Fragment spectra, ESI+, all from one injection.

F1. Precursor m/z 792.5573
++++ >50%: 184.0729
++ 4-15%: 86.0975 [C5H12N+] / 117.0721 / 185.0689 / 306.9912 / 308.2914 / 311.2566 [C19H35O3+] / 647.5097 / 650.5170 / 653.5532 [C43H73O4+]
-> Tentatively the lipid PE 40:6 (C45H78NO8P, [M+H]+). A better scan would help confirm this. It comes off at 8.1 min.

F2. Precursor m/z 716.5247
++++ >50%: 184.0733
+++ 15-50%: 575.5007 [C37H67O4+] / 577.5182 [C37H69O4+]
++ 4-15%: 109.1076 / 111.0952 / 127.0435 / 211.0297 / 263.2437 / 264.2449 / 576.5167
-> Ion formula probably C39H75NO8P+. A better scan would help confirm this. It comes off at 8.5 min.

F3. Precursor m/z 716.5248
++++ >50%: 184.0730
++ 4-15%: 95.0792 / 153.0916 [C9H13O2+] / 239.2257 / 263.2356 [C18H31O+] / 304.2688 / 575.5042 [C37H67O4+] / 576.4990 [C36H66NO4+] / 577.5193 [C37H69O4+] / 578.5414
-> Composition C39H75NO8P+; not identified further. Class: Glycerophospholipids. A better scan would help confirm this. It comes off at 8.6 min.

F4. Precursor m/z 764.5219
++++ >50%: 184.0733 / 625.5204 [C41H69O4+]
+++ 15-50%: 339.2886 [C21H39O3+] / 341.3043 [C21H41O3+] / 626.5219 / 627.5351 [C41H71O4+]
++ 4-15%: 185.0781 / 203.1795 [C15H23+] / 265.2500 [C18H33O+] / 269.2274 [C20H29+]
-> Ion formula probably C43H75NO8P+. It comes off at 9.6 min.

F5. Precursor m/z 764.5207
++++ >50%: 184.0729 / 625.5198 [C41H69O4+]
+++ 15-50%: 339.2896 [C21H39O3+] / 341.3063 [C21H41O3+] / 626.5197 / 627.5347 [C41H71O4+]
++ 4-15%: 95.0856 [C7H11+] / 185.0783 / 203.1792 [C15H23+] / 623.5001
-> Ion formula probably C43H75NO8P+. It comes off at 9.6 min.

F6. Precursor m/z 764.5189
++++ >50%: 184.0724
+++ 15-50%: 339.2866 [C21H39O3+] / 341.3039 [C21H41O3+] / 625.5183 [C41H69O4+] / 626.5181 / 627.5302 [C41H71O4+]
++ 4-15%: 185.0767 / 186.0788 / 203.1759 / 330.2793 [C22H36NO+]
-> Ion formula probably C43H75NO8P+. Class: Glycerophospholipids. It comes off at 9.7 min.

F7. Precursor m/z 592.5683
++++ >50%: 262.2522 [C18H32N+]
+++ 15-50%: 263.2566
++ 4-15%: 93.0659 / 109.0991 / 250.2537 [C17H32N+] / 251.2073 / 268.9331 / 280.2623 [C18H34NO+] / 281.2706
-> Tentatively the lipid Cer 38:2;O2 (C38H73NO3, [M+H]+). It comes off at 10.0 min.

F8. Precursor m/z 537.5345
++++ >50%: 282.2777 [C18H36NO+]
+++ 15-50%: 283.2770
++ 4-15%: 281.2964 [C18H37N2+] / 282.2345 / 299.3053 [C18H39N2O+] / 381.7962 / 408.7853
-> Tentatively N-[2-(hexadecanoylamino)ethyl]hexadecanamide, CCCCCCCCCCCCCCCC(=O)NCCNC(=O)CCCCCCCCCCCCCCC or a related isomer (C34H68N2O2, [M+H]+). It comes off at 10.1 min.
Structure candidates for C34H68N2O2 [M+H]+, most likely first: N-[2-(hexadecanoylamino)ethyl]hexadecanamide, CCCCCCCCCCCCCCCC(=O)NCCNC(=O)CCCCCCCCCCCCCCC 0.66; not listed 0.34

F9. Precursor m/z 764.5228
++++ >50%: 184.0726
+++ 15-50%: 341.3016 [C21H41O3+] / 625.5159 [C41H69O4+] / 627.5383
++ 4-15%: 164.0113 [C4H7NO4P+] / 185.0762 / 203.1790 [C15H23+] / 339.2837 / 623.5110 / 626.5268
-> Ion formula probably C43H75NO8P+. It comes off at 10.1 min.

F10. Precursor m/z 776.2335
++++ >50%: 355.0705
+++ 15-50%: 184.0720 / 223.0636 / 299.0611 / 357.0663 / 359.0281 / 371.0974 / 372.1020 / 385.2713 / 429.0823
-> Likely siloxane background ion. It comes off at 10.2 min.

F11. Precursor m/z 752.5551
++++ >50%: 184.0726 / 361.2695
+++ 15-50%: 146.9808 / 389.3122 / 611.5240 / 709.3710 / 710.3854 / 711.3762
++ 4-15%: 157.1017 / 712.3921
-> Ion formula probably C43H79NO7P+. It comes off at 10.4 min.

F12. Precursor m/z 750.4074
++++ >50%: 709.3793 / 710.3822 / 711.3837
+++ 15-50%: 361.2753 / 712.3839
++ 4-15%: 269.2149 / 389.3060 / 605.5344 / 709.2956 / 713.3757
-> Tentative formulas, best first: C39H60NO13+, score 0.19. It comes off at 10.5 min.

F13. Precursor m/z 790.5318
++++ >50%: 184.0727
+++ 15-50%: 164.0086 / 185.0731 / 651.5367 [C43H71O4+]
++ 4-15%: 120.9691 [C2H2O4P+] / 385.2817 / 650.5137 / 652.5275 / 709.3760 / 790.5429 [C45H77NO8P+ (precursor)]
-> Ion formula probably C45H77NO8P+. It comes off at 10.7 min.

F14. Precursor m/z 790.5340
++++ >50%: 184.0743
+++ 15-50%: 164.0071 / 651.5324 [C43H71O4+]
++ 4-15%: 91.0565 / 184.0340 / 480.1243 / 619.5200 [C39H72O3P+] / 652.5371 / 747.4794 / 788.5200
-> Composition C45H77NO8P+; not identified further. A better scan would help confirm this. It comes off at 10.9 min.

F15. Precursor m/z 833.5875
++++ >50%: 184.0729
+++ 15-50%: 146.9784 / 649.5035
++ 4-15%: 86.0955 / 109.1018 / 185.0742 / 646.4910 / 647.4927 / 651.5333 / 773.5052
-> Fragments with one fitting formula: 109.1018 C8H13+, 86.0955 C5H12N+. It comes off at 11.3 min.

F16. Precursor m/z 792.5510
++++ >50%: 184.0735
+++ 15-50%: 164.0117 / 651.5336 [C43H71O4+]
++ 4-15%: 107.0829 / 146.9778 / 185.0730 / 186.0787 / 365.3018 [C23H41O3+] / 652.5396 [C39H75NO4P+] / 653.5417
-> Composition C45H79NO8P+; not identified further. A better scan would help confirm this. It comes off at 13.2 min.

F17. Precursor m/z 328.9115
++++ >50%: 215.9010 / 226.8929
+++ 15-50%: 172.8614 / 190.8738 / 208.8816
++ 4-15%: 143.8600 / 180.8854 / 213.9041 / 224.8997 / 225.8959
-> Likely inorganic or metal-containing ion. It comes off at 13.8 min.

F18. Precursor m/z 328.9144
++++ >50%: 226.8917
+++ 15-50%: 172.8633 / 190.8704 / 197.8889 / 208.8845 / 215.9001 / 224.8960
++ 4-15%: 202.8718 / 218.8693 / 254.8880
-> Likely inorganic or metal-containing ion. It comes off at 13.8 min.

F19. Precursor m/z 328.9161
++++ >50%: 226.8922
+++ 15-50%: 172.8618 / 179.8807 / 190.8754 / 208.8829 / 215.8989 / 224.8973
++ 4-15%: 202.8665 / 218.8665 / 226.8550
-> Likely inorganic or metal-containing ion. It comes off at 13.8 min.

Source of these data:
MS platform: maXis
Run type: blank
Method: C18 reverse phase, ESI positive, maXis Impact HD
Study: Antibiotic Mice All Tissue
MassIVE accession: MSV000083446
